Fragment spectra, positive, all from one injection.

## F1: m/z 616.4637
>50% | 59.050 [C3H7O+],89.060 [C4H9O2+]
20-50% | 55.055 [C4H7+],57.070 [C4H9+],101.096 [C6H13O+],103.075 [C5H11O2+],145.123 [C8H17O2+],159.138 [C9H19O2+]
5-20% | 69.070 [C5H9+],83.086 [C6H11+],87.044 [C4H7O2+],87.081 [C5H11O+],90.063,115.112 [C7H15O+],131.107 [C7H15O2+],133.086 [C6H13O3+],147.102 [C7H15O3+],203.164 [C11H23O3+]
<5% | 101.060 [C5H9O2+],143.946,189.149 [C10H21O3+],275.903,296.774,370.810,593.723
[M+NH4]+ of C30H62O11; a weak lead is CCCCCCCCCCOCCOCCOCCOCCOCCOCCOCCOCCOCCOCCO or something close to it. Class: Organooxygen compounds. It comes off at 4.8 min.

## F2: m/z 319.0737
>50% | 233.037 [C13H10ClO2+ (C4H6O2 lost)]
20-50% | 123.117,138.995 [C7H4ClO+ (C10H12O3 lost)]
5-20% | 53.038 [C4H5+],55.055 [C4H7+],56.050,57.971,60.045,80.948,83.049 [C5H7O+],84.045,90.977,91.892,95.086 [C7H11+],99.865,107.071,107.086 [C8H11+],109.102,121.029 [C7H5O2+ (C10H11ClO2 lost)],122.109,123.081 [C8H11O+ (C9H5ClO3 lost)],123.113,125.096,136.145,140.120,184.889,234.040,235.034,275.200
<5% | 56.052
[M+H]+ of C17H15ClO4; best candidate, uncertain: Fenofibric acid, CC(C)(Oc1ccc(C(=O)c2ccc(Cl)cc2)cc1)C(=O)O. Class: Benzene and substituted derivatives. It comes off at 4.9 min.
Ranked candidates for C17H15ClO4 [M+H]+: Fenofibric acid, CC(C)(Oc1ccc(C(=O)c2ccc(Cl)cc2)cc1)C(=O)O, p=0.58; other, p=0.42

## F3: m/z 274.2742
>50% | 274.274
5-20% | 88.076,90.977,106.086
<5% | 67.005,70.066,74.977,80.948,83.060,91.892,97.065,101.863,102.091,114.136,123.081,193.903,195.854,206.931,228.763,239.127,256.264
Tentative composition C16H36NO2+. It comes off at 4.9 min.

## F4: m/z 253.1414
>50% | 253.142 [precursor]
20-50% | 69.070 [C5H9+ (C7H13NaO4 lost)],73.040,83.086 [C6H11+ (C6H11NaO4 lost)],97.101 [C7H13+ (C5H9NaO4 lost)],109.101 [C8H13+ (C4H9NaO4 lost)],128.954,193.196,212.237
5-20% | 52.031,55.055 [C4H7+ (C8H15NaO4 lost)],57.070 [C4H9+ (C8H13NaO4 lost)],60.045,65.042,67.054 [C5H7+ (C7H15NaO4 lost)],71.086 [C5H11+ (C7H11NaO4 lost)],81.070 [C6H9+ (C6H13NaO4 lost)],87.044 [C4H7O2+ (C8H15NaO2 lost)],87.874,95.086 [C7H11+ (C5H11NaO4 lost)],101.988,109.065 [C7H9O+ (C5H13NaO3 lost)],111.117 [C8H15+ (C4H7NaO4 lost)],113.071,123.117 [C9H15+ (C3H7NaO4 lost)],137.058 [C6H10NaO2+ (C6H12O2 lost)],137.133 [C10H17+ (C2H5NaO4 lost)],151.112 [C10H15O+ (C2H7NaO3 lost)],166.917
Likely formula C12H22O4 ([M+Na]+, ion C12H22NaO4+). A better scan would help confirm this. It comes off at 4.9 min.

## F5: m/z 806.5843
>50% | 59.050 [C3H7O+],89.060 [C4H9O2+]
20-50% | 55.055 [C4H7+],57.070 [C4H9+],101.096 [C6H13O+],103.076 [C5H11O2+],145.123 [C8H17O2+],159.138 [C9H19O2+]
5-20% | 68.901,71.991,80.899,83.086 [C6H11+],87.080 [C5H11O+],94.960,101.060 [C5H9O2+],131.107 [C7H15O2+],133.086 [C6H13O3+],141.984,147.102 [C7H15O3+],159.132,177.192,203.165 [C11H23O3+],306.897,337.962,403.302 [C29H39O+],438.789,521.850,566.309,593.670,784.008
<5% | 55.071,60.091
Likely formula C39H80O15 ([M+NH4]+, ion C39H84NO15+). Class: Organooxygen compounds. It comes off at 4.9 min.

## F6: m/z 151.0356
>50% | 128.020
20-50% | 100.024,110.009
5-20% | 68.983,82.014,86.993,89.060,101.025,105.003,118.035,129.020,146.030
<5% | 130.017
Probably not a sample metabolite as such: magnesium adduct ion, MgC5H7N2O2+. It comes off at 5.0 min.

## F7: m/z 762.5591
>50% | 59.050 [C3H7O+],89.060 [C4H9O2+]
20-50% | 55.055 [C4H7+],57.070 [C4H9+],101.096 [C6H13O+],103.076 [C5H11O2+],145.123 [C8H17O2+],159.138 [C9H19O2+]
5-20% | 69.070 [C5H9+],83.086 [C6H11+],87.044 [C4H7O2+],87.081 [C5H11O+],101.060 [C5H9O2+],111.057,115.112 [C7H15O+],117.091 [C6H13O2+],131.107 [C7H15O2+],133.086 [C6H13O3+],147.102 [C7H15O3+],192.195,203.164 [C11H23O3+],279.221,285.328,322.916,436.773,451.769,593.334,650.762
<5% | 58.897,74.028,104.875,115.845,239.752,265.279
Tentative composition C37H80NO14+. Class: Organooxygen compounds. It comes off at 5.0 min.

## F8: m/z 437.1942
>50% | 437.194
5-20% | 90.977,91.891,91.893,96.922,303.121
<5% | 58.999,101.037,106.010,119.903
Tentative composition C24H30NaO6+. A better scan would help confirm this. It comes off at 5.0 min.

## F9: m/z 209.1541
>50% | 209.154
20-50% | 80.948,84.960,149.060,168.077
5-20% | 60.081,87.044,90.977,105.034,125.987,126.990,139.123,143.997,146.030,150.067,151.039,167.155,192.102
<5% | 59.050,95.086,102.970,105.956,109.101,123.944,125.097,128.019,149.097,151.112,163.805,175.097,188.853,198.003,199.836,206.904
Tentative composition C13H21O2+. This spectrum alone may not be enough to confirm it. Much of the strong signal is not assigned to this ion. It comes off at 5.0 min.

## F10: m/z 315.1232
>50% | 149.060 [C9H9O2+ (C9H10O3 lost)]
5-20% | 105.034 [C7H5O+],150.063
[M+H]+ of C18H18O5; best candidate, uncertain: Diethylene glycol dibenzoate, O=C(OCCOCCOC(=O)c1ccccc1)c1ccccc1. It comes off at 5.0 min.
Ranked candidates for C18H18O5 [M+H]+: Diethylene glycol dibenzoate, O=C(OCCOCCOC(=O)c1ccccc1)c1ccccc1, p=0.68; other, p=0.32

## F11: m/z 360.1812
>50% | 163.076 [C10H11O2+ (C10H15NO3 lost)]
20-50% | 105.034 [C7H5O+]
5-20% | 164.079
<5% | 90.977
[M+NH4]+ of C20H22O5; best candidate, uncertain: Di(propylene glycol) dibenzoate, CC(COCC(C)OC(=O)c1ccccc1)OC(=O)c1ccccc1. Class: Benzene and substituted derivatives. It comes off at 5.0 min.
Ranked candidates for C20H22O5 [M+NH4]+: Di(propylene glycol) dibenzoate, CC(COCC(C)OC(=O)c1ccccc1)OC(=O)c1ccccc1, p=0.54; 2-(2-benzoyloxypropoxy)propyl benzoate, CC(COC(=O)c1ccccc1)OCC(C)OC(=O)c1ccccc1, p=0.14; 2-(1-benzoyloxypropan-2-yloxy)propyl benzoate, CC(COC(=O)c1ccccc1)OC(C)COC(=O)c1ccccc1, p=0.06; 3-(3-benzoyloxypropoxy)propyl benzoate, O=C(OCCCOCCCOC(=O)c1ccccc1)c1ccccc1, p=0.04; other, p=0.22

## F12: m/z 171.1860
>50% | 100.112 [C6H14N+ (C4H9N lost)],142.147
5-20% | 72.081 [C4H10N+ (C6H13N lost)],86.097 [C5H12N+ (C5H11N lost)],88.953,101.116,113.108 [C6H13N2+ (C4H10 lost)],128.144 [C8H18N+ (C2H5N lost)],143.150,171.186 [precursor]
<5% | 72.045
Likely formula C10H22N2 ([M+H]+, ion C10H23N2+). It comes off at 5.0 min.
Ranked candidates for C10H22N2 [M+H]+: N,N,N',N'-tetraethylethene-1,2-diamine, CCN(C=CN(CC)CC)CC, p=0.17; other, p=0.83

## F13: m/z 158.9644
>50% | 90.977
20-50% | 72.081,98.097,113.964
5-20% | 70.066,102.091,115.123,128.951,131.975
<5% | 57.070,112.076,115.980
Likely inorganic or metal-containing ion. A better scan would help confirm this. It comes off at 5.1 min.

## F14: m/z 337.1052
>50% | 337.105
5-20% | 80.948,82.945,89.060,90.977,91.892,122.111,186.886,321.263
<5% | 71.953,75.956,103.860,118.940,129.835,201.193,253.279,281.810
Tentative composition C18H18NaO5+. Another ion of the same compound would help confirm this. It comes off at 5.1 min.

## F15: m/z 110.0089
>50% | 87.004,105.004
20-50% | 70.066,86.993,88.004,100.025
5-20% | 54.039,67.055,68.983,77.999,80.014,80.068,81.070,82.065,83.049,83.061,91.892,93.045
Probably not a sample metabolite as such: magnesium adduct ion, MgC3H4NO2+. It comes off at 5.1 min.

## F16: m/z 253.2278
>50% | 253.228 [precursor]
5-20% | 55.055 [C4H7+ (C11H22N2O lost)],69.070 [C5H9+ (C10H20N2O lost)],73.040 [C2H5N2O+ (C13H24 lost)],81.070 [C6H9+ (C9H20N2O lost)],83.086 [C6H11+ (C9H18N2O lost)],87.044,91.891,95.086 [C7H11+ (C8H18N2O lost)],97.101 [C7H13+ (C8H16N2O lost)],109.101 [C8H13+ (C7H16N2O lost)],123.117 [C9H15+ (C6H14N2O lost)],127.087 [C6H11N2O+ (C9H18 lost)],131.071,137.133 [C10H17+ (C5H12N2O lost)],193.196 [C14H25+ (CH4N2O lost)],210.222 [C14H28N+ (HNCO lost)],212.238
<5% | 50.972,53.956,57.070 [C4H9+ (C11H20N2O lost)],58.066 [C3H8N+ (C12H21NO lost)],60.045 [C2H6NO+ (C13H23N lost)],61.996,67.055 [C5H7+ (C10H22N2O lost)],69.958,75.088,85.040 [C3H5N2O+ (C12H24 lost)],87.973,109.065 [C7H9O+ (C8H20N2 lost)],114.128 [C7H16N+ (C8H13NO lost)],128.954,146.090,179.135,217.176,221.752
Tentative composition C15H29N2O+. A better scan would help confirm this. It comes off at 5.1 min.

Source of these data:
Species: Homo sapiens
Acquired on: Q Exactive
Material: serum
Study: U19 T1000 Serum Untargeted Metabolomics
Keywords: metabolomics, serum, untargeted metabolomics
